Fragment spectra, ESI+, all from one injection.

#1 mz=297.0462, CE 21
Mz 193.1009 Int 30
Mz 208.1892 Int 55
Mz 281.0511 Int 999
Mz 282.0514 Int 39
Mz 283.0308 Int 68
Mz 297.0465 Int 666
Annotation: Likely siloxane background ion. The spectrum may be mixed. Observed at 4.5 min.

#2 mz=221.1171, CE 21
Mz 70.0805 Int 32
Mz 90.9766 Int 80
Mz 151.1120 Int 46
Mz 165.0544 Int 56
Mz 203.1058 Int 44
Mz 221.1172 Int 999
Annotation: Ion formula probably C13H17O3+. Observed at 4.4 min.
Peaks: 151.1120 C10H15O+ | 165.0544 C9H9O3+ | 203.1058 C13H15O2+ | 221.1172 C13H17O3+ (precursor)
Structure candidates for C13H16O3 [M+H]+, most likely first: 2,2-dimethyl-7,8-dimethylidene-3,4-dihydrochromene-5,6-diol, C=c1c(O)c(O)c2c(c1=C)OC(C)(C)CC2 14% | 6-hydroxy-2,2,7,8-tetramethyl-3H-chromen-4-one, Cc1c(O)cc2c(c1C)OC(C)(C)CC2=O 6% | 5-methoxy-2,2,7-trimethyl-3H-chromen-4-one, COc1cc(C)cc2c1C(=O)CC(C)(C)O2 4% | something else 76%

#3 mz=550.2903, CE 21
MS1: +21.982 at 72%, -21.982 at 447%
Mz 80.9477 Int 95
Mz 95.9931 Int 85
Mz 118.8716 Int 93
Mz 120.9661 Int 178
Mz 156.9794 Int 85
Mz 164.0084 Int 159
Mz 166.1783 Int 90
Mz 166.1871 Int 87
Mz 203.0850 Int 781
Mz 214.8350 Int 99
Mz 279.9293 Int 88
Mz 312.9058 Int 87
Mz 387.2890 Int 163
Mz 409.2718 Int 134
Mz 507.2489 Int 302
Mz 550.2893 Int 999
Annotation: A weak lead: LPE 22:5, C27H46NO7P, [M+Na]+. A better scan would help confirm this. Observed at 4.4 min.
Peaks: 164.0084 C2H8NNaO4P+ | 203.0850 C16H11+ | 387.2890 C25H39O3+ | 507.2489 C25H41NaO7P+ | 550.2893 C27H46NNaO7P+ (precursor)

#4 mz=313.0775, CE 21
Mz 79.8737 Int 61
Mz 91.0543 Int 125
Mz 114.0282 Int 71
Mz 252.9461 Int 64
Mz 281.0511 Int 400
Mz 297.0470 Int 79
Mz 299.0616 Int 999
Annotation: Losses from the precursor: CH4O to 281.0511. Formula: undetermined. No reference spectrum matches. The spectrum may be mixed. Observed at 4.4 min.

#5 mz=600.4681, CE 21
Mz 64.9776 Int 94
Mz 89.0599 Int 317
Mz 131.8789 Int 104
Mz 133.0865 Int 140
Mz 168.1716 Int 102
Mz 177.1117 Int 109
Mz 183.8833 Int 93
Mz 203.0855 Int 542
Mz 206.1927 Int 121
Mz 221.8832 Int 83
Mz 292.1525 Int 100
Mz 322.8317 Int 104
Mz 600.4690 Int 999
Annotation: The ion is C30H66NO10+. Observed at 4.4 min.

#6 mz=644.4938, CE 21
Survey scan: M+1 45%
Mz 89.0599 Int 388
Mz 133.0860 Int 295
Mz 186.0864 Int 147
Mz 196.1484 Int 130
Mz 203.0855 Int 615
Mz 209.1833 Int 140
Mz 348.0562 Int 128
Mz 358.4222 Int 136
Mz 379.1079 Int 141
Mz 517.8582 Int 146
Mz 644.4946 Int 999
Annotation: C32H70NO11+; most likely C32H66O11 as [M+NH4]+. No structure assigned. Observed at 4.5 min.
Peaks: 89.0599 C4H9O2+ | 133.0860 C6H13O3+ | 203.0855 C16H11+ | 644.4946 C32H70NO11+ (precursor)
Structure candidates for C32H66O11 [M+NH4]+, most likely first: CCCCCCCCCCCCOCCOCCOCCOCCOCCOCCOCCOCCOCCOCCO 46% | something else 54%

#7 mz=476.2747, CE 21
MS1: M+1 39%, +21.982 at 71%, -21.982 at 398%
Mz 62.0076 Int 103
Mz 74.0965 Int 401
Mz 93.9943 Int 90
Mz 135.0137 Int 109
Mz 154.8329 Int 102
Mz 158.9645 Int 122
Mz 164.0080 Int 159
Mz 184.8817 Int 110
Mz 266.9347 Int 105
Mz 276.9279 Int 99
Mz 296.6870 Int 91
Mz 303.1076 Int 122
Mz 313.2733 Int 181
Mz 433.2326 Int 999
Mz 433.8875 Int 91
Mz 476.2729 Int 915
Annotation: A weak lead: LPE 16:0, C21H44NO7P, [M+Na]+. Observed at 4.5 min.
Peaks: 74.0965 C4H12N+ | 164.0080 C2H8NNaO4P+ | 313.2733 C19H37O3+ | 433.2326 C19H39NaO7P+ | 476.2729 C21H44NNaO7P+ (precursor)

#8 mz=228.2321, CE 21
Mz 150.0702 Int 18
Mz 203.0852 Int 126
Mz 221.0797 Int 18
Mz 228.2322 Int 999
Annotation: The ion is C14H30NO+. A better scan would help confirm this. Observed at 4.5 min.

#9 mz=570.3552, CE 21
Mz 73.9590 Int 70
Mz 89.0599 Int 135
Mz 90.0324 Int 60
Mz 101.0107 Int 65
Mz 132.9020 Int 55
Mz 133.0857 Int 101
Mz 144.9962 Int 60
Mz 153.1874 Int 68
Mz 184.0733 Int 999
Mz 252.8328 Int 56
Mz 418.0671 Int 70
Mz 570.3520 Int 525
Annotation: Formula: undetermined. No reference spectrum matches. Observed at 4.4 min.

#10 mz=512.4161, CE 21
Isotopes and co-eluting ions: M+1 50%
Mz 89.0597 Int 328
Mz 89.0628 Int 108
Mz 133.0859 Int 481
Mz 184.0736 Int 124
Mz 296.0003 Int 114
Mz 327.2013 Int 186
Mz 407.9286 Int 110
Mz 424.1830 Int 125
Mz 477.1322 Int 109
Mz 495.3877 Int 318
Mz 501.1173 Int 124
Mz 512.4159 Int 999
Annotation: Ion formula probably C26H58NO8+. Observed at 4.4 min.
Peaks: 89.0597 C4H9O2+ | 133.0859 C6H13O3+ | 184.0736 C9H12O4+• | 327.2013 C14H31O8+ | 495.3877 C26H55O8+ | 512.4159 C26H58NO8+ (precursor)
Structure candidates for C26H54O8 [M+NH4]+, most likely first: Dodecylheptaglycol, CCCCCCCCCCCCOCCOCCOCCOCCOCCOCCOCCO 34% | something else 66%

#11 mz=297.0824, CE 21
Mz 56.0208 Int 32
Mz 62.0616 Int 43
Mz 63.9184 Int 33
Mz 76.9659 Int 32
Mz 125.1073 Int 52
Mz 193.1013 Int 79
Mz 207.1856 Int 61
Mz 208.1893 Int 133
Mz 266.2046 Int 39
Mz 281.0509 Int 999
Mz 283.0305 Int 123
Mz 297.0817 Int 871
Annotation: Likely siloxane background ion. A better scan would help confirm this. Observed at 4.5 min.

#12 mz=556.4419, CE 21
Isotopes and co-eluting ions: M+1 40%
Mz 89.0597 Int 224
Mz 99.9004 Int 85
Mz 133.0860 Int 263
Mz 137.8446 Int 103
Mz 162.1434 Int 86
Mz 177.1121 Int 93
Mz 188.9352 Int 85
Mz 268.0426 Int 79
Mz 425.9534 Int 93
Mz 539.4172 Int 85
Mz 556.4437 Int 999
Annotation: Tentatively Octaethylene glycol monododecyl ether, CCCCCCCCCCCCOCCOCCOCCOCCOCCOCCOCCOCCO or a related isomer (C28H58O9, [M+NH4]+). Observed at 4.4 min.

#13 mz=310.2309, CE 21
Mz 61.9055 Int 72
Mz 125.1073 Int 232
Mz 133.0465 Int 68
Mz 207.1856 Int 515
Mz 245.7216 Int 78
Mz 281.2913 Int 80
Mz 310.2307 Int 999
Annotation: Ion formula probably C17H32N3S+. A better scan would help confirm this. The spectrum may be mixed. Observed at 4.5 min.
Peaks: 125.1073 C7H13N2+ | 207.1856 C13H23N2+ | 310.2307 C17H32N3S+ (precursor)

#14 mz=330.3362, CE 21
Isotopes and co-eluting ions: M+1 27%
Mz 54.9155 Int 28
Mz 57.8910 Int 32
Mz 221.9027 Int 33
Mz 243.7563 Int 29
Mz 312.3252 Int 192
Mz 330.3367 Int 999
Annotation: Ion formula probably C20H44NO2+. Observed at 4.5 min.
Peaks: 312.3252 C20H42NO+ | 330.3367 C20H44NO2+ (precursor)

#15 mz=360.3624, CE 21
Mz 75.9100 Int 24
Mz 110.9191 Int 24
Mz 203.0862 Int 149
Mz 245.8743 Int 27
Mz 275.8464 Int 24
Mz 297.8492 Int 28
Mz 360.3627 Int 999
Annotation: The ion is C25H46N+. A better scan would help confirm this. Observed at 4.4 min.

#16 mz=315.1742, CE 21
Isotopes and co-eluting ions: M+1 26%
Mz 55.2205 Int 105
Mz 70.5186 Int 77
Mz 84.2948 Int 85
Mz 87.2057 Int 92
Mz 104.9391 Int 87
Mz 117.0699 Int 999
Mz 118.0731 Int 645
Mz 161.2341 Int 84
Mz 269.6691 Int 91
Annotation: Ion formula probably C23H23O+. A better scan would help confirm this. Observed at 4.4 min.
Peaks: 117.0699 C9H9+

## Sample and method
Species: Homo sapiens; human cytomegalovirus
Instrument: Thermo Orbitrap Exploris 240
Preparation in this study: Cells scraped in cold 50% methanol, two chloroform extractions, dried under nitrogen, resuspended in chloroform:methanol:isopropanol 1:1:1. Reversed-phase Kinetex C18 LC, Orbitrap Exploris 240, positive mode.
Method: positive mode, reversed phase C18
Time: 72 hours post infection
Material: cultured primary fibroblast cells
Treatment: HCMV infection with vehicle (water)
Strain: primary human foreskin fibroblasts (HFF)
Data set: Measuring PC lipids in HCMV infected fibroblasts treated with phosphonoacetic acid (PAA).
